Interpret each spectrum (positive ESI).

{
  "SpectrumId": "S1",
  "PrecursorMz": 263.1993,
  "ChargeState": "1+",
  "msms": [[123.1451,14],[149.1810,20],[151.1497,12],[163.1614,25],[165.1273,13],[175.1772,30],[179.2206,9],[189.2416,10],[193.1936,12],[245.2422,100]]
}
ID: By mass alone: 165.1273 C11H17O+. No formula scored well. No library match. Retention time: 1234 s.

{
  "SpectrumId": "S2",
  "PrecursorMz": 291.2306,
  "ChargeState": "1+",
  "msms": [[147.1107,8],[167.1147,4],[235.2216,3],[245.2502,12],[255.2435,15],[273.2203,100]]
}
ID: No formula scored well. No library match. Retention time: 1141 s.

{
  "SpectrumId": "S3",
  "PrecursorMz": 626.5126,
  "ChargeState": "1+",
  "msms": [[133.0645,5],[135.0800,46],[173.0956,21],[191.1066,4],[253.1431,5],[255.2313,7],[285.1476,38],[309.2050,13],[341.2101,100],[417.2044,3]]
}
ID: By mass alone: 135.0800 C9H11O+. No formula scored well. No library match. Retention time: 1118 s.

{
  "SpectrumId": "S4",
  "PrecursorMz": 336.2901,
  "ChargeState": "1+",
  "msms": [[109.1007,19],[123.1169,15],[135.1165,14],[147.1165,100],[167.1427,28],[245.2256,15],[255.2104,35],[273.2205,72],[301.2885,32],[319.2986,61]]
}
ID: By mass alone: 167.1427 C11H19O+, 147.1165 C11H15+, 135.1165 C10H15+, 123.1169 C9H15+, 109.1007 C8H13+. No formula scored well. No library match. Retention time: 1109 s.

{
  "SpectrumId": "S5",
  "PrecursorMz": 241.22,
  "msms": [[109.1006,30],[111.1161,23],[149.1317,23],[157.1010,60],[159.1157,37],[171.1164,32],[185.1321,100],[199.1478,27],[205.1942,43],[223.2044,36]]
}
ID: No formula scored well. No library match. Retention time: 1054 s.

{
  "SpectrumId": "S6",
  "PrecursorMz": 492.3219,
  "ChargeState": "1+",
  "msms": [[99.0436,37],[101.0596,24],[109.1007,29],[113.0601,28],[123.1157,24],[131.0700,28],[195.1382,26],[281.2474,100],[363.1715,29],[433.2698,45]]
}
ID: By mass alone: 131.0700 C6H11O3+, 113.0601 C6H9O2+, 109.1007 C8H13+, 101.0596 C5H9O2+, 99.0436 C5H7O2+. No formula scored well. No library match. Retention time: 1163 s.

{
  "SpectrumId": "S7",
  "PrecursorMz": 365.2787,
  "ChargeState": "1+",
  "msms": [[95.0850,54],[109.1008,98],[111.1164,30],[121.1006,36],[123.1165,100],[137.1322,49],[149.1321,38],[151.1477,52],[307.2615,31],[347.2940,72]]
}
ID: By mass alone: 151.1477 C11H19+, 149.1321 C11H17+, 137.1322 C10H17+, 123.1165 C9H15+, 121.1006 C9H13+, 111.1164 C8H15+, 109.1008 C8H13+, 95.0850 C7H11+. No formula scored well. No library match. Retention time: 1070 s.

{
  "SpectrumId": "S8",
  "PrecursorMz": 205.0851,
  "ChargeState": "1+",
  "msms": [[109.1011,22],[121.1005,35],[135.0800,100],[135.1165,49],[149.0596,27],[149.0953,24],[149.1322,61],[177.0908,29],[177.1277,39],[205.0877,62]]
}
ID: By mass alone: 135.0800 C9H11O+, 109.1011 C8H13+. No formula scored well. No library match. Retention time: 1285 s.

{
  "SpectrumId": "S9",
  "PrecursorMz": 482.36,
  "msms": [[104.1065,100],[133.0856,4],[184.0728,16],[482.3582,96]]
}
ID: By mass alone: 104.1065 C5H14NO+. No formula scored well. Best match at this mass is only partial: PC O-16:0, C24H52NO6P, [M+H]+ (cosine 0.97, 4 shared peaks). Retention time: 1245 s.

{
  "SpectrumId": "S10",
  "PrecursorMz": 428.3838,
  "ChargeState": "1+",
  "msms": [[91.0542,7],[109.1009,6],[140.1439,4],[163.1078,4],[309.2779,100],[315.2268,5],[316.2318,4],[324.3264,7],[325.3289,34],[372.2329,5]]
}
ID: By mass alone: 109.1009 C8H13+, 91.0542 C7H7+. No formula scored well. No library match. Retention time: 1288 s.

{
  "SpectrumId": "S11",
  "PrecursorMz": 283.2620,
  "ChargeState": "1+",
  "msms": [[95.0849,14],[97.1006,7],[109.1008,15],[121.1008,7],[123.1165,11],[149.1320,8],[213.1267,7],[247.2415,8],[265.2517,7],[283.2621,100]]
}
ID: By mass alone: 123.1165 C9H15+, 109.1008 C8H13+, 97.1006 C7H13+, 95.0849 C7H11+. No formula scored well. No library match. Retention time: 1136 s.

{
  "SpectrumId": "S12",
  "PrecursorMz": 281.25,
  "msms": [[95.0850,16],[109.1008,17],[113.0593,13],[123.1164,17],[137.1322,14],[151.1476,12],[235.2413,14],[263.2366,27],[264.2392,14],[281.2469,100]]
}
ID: No formula scored well. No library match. Retention time: 1180 s.

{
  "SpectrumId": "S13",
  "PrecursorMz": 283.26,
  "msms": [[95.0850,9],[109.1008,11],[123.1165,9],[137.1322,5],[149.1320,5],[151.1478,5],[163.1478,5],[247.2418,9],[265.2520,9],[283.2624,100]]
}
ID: No formula scored well. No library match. Retention time: 1065 s.

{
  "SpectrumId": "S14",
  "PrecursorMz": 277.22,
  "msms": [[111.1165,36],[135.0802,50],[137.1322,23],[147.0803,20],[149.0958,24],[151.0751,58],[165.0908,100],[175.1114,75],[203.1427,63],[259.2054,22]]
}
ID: No formula scored well. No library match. Retention time: 1310 s.

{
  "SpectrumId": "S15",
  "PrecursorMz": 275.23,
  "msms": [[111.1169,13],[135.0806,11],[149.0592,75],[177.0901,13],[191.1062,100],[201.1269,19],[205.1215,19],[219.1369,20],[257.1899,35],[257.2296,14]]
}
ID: No formula scored well. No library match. Retention time: 1119 s.

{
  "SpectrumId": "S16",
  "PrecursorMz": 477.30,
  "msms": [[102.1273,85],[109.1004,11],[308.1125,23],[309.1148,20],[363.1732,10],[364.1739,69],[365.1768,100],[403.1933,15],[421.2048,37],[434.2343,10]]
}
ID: By mass alone: 109.1004 C8H13+, 102.1273 C6H16N+. No formula scored well. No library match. Retention time: 1192 s.

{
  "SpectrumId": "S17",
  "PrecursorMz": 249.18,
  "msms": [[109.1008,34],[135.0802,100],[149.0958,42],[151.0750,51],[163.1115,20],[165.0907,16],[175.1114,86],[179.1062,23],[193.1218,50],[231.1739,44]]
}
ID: No formula scored well. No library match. Retention time: 1282 s.

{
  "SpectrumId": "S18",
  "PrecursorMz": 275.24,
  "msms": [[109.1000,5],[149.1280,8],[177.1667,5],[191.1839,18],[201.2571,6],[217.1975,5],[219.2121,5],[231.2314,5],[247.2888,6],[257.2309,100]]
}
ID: No formula scored well. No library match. Retention time: 1282 s.

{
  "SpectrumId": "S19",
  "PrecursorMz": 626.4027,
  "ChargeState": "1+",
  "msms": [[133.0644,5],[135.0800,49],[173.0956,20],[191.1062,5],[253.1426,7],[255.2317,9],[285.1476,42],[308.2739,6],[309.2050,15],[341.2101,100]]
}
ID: By mass alone: 135.0800 C9H11O+. No formula scored well. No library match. Retention time: 1259 s.

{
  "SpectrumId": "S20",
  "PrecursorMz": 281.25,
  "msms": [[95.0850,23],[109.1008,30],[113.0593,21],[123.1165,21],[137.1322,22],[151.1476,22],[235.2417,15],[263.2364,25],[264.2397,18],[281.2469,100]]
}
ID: No formula scored well. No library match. Retention time: 1120 s.

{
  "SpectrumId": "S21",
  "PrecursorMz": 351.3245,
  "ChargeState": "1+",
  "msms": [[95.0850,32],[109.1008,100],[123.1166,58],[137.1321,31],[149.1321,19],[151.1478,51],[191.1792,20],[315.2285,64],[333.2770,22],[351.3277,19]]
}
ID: By mass alone: 151.1478 C11H19+, 149.1321 C11H17+, 137.1321 C10H17+, 123.1166 C9H15+, 109.1008 C8H13+, 95.0850 C7H11+. No formula scored well. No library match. Retention time: 1083 s.

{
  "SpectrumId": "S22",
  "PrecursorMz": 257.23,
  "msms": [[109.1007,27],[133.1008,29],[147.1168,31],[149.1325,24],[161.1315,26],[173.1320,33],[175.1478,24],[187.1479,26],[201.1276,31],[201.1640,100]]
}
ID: No formula scored well. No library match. Retention time: 1066 s.

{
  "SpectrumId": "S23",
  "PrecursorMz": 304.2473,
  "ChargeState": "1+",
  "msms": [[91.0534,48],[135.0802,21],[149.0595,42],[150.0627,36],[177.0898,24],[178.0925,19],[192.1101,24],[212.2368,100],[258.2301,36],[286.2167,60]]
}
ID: By mass alone: 91.0534 C7H7+. No formula scored well. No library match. Retention time: 1088 s.

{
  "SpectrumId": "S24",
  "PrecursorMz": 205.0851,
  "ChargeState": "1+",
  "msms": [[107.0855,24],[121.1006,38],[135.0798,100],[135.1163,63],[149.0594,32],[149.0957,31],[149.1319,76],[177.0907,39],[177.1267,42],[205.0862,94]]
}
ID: By mass alone: 149.0957 C10H13O+, 107.0855 C8H11+. No formula scored well. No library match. Retention time: 1224 s.

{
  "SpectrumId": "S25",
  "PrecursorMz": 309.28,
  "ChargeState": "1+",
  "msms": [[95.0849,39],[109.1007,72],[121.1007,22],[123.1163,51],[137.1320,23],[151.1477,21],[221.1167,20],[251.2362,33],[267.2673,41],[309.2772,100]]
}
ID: By mass alone: 151.1477 C11H19+, 137.1320 C10H17+, 123.1163 C9H15+, 121.1007 C9H13+, 109.1007 C8H13+, 95.0849 C7H11+. No formula scored well. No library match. Retention time: 1060 s.

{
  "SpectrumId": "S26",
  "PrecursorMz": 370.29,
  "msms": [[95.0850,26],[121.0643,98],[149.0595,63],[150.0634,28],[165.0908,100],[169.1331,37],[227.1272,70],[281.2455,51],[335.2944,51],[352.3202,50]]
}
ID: By mass alone: 169.1331 C9H17N2O+, 121.0643 C8H9O+, 95.0850 C7H11+. No formula scored well. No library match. Retention time: 1068 s.

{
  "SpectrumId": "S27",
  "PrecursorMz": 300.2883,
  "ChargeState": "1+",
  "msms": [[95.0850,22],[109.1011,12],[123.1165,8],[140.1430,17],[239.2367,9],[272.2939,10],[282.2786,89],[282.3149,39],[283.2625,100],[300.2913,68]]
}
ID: By mass alone: 140.1430 C9H18N+, 95.0850 C7H11+. No formula scored well. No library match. Retention time: 1264 s.

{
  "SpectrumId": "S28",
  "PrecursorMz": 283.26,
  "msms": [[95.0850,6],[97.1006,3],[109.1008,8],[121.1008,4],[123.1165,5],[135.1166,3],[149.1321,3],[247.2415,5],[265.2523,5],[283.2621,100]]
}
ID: No formula scored well. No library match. Retention time: 1199 s.

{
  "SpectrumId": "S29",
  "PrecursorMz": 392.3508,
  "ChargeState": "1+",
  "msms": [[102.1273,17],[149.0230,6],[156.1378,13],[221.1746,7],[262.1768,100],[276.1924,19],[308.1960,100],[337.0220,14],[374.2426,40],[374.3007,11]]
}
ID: By mass alone: 156.1378 C9H18NO+, 102.1273 C6H16N+. No formula scored well. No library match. Retention time: 1117 s.

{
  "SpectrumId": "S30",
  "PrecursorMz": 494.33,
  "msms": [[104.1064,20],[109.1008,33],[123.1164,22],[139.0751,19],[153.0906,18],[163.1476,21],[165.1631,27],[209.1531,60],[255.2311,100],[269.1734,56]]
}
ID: By mass alone: 165.1631 C12H21+, 163.1476 C12H19+, 123.1164 C9H15+, 109.1008 C8H13+, 104.1064 C5H14NO+. No formula scored well. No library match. Retention time: 1194 s.

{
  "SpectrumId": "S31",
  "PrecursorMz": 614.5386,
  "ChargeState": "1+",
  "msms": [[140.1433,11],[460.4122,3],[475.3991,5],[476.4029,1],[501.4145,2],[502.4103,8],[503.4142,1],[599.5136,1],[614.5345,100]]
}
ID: By mass alone: 140.1433 C9H18N+. No formula scored well. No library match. Retention time: 1273 s.

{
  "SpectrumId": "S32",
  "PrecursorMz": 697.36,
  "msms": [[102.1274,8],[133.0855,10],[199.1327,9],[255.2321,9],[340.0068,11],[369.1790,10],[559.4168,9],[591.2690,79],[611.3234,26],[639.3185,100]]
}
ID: By mass alone: 133.0855 C6H13O3+, 102.1274 C6H16N+. No formula scored well. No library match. Retention time: 1155 s.

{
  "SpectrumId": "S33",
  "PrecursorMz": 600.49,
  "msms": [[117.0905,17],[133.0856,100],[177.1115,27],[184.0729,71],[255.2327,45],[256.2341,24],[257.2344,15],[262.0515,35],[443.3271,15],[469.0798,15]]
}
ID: By mass alone: 133.0856 C6H13O3+, 117.0905 C6H13O2+. No formula scored well. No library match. Retention time: 1110 s.

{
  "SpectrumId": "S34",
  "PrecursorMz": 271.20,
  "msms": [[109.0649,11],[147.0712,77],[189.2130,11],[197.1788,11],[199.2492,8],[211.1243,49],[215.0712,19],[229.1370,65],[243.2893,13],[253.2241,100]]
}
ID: By mass alone: 109.0649 C7H9O+. No formula scored well. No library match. Retention time: 1323 s.

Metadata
Organism: Homo sapiens
Instrument: LTQ Orbitrap Velos
Study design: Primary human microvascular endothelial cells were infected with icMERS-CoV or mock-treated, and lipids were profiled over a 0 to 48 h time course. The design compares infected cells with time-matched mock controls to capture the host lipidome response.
Sample: material: primary human microvascular endothelial cells; treatment: mock infection; time: 36 h; extract: MPLEx chloroform phase (lipids); method: lipidomics, positive mode, HSS T3 column, LTQ Orbitrap Velos
Data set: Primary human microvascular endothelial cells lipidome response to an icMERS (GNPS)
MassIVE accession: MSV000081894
